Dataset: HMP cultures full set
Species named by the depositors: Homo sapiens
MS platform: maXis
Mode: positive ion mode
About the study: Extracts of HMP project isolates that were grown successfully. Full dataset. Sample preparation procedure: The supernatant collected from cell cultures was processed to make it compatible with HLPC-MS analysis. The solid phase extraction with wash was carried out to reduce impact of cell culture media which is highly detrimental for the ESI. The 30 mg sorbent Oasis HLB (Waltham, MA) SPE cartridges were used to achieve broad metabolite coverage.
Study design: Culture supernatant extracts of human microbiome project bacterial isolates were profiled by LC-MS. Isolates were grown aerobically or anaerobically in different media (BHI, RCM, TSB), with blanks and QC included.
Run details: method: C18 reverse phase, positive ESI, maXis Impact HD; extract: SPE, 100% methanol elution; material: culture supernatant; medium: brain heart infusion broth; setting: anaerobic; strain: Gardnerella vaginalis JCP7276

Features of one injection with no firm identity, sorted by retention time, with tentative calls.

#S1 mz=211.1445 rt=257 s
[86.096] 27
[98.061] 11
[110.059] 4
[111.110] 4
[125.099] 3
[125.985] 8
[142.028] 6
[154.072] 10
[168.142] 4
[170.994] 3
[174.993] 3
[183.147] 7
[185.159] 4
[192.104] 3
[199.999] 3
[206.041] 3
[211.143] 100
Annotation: Likely formula C11H18N2O2 ([M+H]+, ion C11H19N2O2+).

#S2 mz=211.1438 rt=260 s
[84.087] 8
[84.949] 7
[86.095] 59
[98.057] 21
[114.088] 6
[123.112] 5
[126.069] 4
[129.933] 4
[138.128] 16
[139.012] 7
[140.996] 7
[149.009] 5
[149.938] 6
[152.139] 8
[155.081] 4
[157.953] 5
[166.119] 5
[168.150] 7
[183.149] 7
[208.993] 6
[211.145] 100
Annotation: Likely formula C11H18N2O2 ([M+H]+, ion C11H19N2O2+).

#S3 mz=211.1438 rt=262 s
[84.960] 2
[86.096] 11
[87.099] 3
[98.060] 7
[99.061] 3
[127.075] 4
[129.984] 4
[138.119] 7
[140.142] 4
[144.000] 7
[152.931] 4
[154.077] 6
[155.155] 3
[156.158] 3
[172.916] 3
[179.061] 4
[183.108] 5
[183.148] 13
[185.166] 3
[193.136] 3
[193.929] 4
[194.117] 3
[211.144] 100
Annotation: Likely formula C11H18N2O2 ([M+H]+, ion C11H19N2O2+).

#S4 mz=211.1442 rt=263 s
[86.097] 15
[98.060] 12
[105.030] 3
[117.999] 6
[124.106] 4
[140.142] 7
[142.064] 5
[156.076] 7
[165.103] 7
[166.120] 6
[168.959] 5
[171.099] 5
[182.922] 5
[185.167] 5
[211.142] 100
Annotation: Likely formula C11H18N2O2 ([M+H]+, ion C11H19N2O2+).

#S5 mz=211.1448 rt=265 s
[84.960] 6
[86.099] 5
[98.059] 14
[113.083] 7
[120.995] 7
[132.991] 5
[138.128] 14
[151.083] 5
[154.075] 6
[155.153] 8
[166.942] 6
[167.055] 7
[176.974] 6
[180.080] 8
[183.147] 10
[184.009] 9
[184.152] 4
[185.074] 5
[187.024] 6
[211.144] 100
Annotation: [M+H]+ of C11H18N2O2; a weak lead is Cyclo(proline-leucine), CC(C)CC1NC(=O)C2CCCN2C1=O or something close to it.

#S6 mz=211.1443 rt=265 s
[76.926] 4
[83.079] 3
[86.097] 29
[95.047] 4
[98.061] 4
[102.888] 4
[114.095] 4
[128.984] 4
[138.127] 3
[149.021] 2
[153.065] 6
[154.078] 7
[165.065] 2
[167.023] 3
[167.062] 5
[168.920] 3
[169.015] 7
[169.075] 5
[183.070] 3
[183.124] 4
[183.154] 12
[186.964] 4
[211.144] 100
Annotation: [M+H]+ of C11H18N2O2; a weak lead is Cyclo(proline-leucine), CC(C)CC1NC(=O)C2CCCN2C1=O or something close to it.

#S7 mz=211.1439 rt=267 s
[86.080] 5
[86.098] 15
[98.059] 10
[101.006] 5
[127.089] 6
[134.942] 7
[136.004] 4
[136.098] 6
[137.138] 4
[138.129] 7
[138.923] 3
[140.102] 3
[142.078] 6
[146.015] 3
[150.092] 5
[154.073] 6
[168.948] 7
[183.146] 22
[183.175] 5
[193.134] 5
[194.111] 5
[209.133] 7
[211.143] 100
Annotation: Ion formula C11H19N2O2+; adduct and structure open.

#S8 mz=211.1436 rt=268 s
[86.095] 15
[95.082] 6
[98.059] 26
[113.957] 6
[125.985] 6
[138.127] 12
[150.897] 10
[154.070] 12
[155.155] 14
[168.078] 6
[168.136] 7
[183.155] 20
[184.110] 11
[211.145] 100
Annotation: Likely formula C11H18N2O2 ([M+H]+, ion C11H19N2O2+).

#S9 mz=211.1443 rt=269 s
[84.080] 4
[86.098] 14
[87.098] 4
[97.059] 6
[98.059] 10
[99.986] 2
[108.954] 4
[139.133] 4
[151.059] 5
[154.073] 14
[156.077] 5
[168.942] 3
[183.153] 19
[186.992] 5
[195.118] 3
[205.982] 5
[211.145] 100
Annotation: Ion formula C11H19N2O2+; adduct and structure open.

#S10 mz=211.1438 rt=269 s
[84.954] 5
[86.097] 31 "C5H12N+"
[98.060] 12 "C5H8NO+"
[99.058] 6
[125.987] 5
[130.935] 4
[137.096] 4 "C9H13O+ loss of C2H6N2O"
[152.006] 4
[154.072] 18 "C7H10N2O2+•"
[162.010] 4
[164.063] 3
[183.148] 13 "C10H19N2O+ loss of CO"
[187.124] 4
[190.965] 5
[195.121] 5
[208.931] 3
[211.143] 100 "C11H19N2O2+ precursor"
Annotation: Likely formula C11H18N2O2 ([M+H]+, ion C11H19N2O2+). Class: Carboxylic acids and derivatives.
Possible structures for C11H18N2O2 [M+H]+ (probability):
- Cyclo(proline-leucine), CC(C)CC1NC(=O)C2CCCN2C1=O (0.22)
- none of these (0.78)

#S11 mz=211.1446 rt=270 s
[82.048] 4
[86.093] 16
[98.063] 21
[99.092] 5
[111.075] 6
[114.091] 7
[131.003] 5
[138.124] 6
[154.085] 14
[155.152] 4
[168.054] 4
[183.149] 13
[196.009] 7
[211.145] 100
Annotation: Ion formula C11H19N2O2+; adduct and structure open.

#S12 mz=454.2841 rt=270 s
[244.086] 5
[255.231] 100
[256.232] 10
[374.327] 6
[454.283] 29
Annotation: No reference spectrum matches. Tentative formulas, best first: C21H46NO5P2+ (65% of fragment height).

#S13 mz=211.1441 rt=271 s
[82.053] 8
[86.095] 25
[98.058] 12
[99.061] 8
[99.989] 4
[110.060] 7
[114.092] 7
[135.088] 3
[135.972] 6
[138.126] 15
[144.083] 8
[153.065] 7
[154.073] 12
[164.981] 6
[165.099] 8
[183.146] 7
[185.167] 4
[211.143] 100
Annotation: [M+H]+ of C11H18N2O2; a weak lead is Cyclo(proline-leucine), CC(C)CC1NC(=O)C2CCCN2C1=O or something close to it.

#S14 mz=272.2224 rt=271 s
[81.062] 5
[85.101] 5 "C6H13+"
[90.053] 100 "C3H8NO2+"
[91.054] 19 "C7H7+"
[123.078] 8
[162.949] 9
[169.964] 5
[183.175] 18
[192.117] 11
[195.028] 6
[231.127] 7
[233.126] 7
Annotation: Likely formula C15H29NO3 ([M+H]+, ion C15H30NO3+). Class: Carboxylic acids and derivatives. A better scan would help confirm this.
Possible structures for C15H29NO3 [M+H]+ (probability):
- N-Dodecanoyl-N-methylglycine, CCCCCCCCCCCC(=O)N(C)CC(=O)O (0.22)
- 2-(dodecanoylamino)propanoic acid, CCCCCCCCCCCC(=O)NC(C)C(=O)O (0.06)
- none of these (0.72)

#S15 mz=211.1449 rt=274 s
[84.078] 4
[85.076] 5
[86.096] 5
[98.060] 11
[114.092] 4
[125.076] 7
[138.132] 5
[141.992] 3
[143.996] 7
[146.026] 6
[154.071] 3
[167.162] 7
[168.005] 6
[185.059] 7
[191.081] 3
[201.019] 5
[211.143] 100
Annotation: Ion formula C11H19N2O2+; adduct and structure open. A better scan would help confirm this.

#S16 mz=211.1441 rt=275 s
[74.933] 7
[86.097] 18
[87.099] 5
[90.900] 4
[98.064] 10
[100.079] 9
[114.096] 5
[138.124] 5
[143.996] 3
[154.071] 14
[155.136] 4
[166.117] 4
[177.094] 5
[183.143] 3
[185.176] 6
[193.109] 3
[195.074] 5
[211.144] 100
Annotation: [M+H]+ of C11H18N2O2; a weak lead is Cyclo(proline-leucine), CC(C)CC1NC(=O)C2CCCN2C1=O or something close to it.

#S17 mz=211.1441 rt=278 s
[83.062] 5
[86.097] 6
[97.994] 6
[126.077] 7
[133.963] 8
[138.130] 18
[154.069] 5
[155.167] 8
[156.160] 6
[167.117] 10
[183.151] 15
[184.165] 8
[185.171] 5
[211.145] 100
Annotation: Ion formula C11H19N2O2+; adduct and structure open.

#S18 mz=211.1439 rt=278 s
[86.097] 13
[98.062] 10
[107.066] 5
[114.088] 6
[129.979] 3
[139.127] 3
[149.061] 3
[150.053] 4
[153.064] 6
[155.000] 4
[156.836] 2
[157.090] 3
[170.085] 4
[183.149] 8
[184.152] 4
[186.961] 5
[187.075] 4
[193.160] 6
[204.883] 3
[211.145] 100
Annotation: [M+H]+ of C11H18N2O2; a weak lead is Cyclo(proline-leucine), CC(C)CC1NC(=O)C2CCCN2C1=O or something close to it.

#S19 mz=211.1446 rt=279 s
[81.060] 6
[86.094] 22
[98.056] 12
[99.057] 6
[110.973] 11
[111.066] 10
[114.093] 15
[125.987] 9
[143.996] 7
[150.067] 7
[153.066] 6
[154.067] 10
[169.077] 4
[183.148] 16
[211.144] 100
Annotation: Best ion formula, uncertain: C11H19N2O2+.
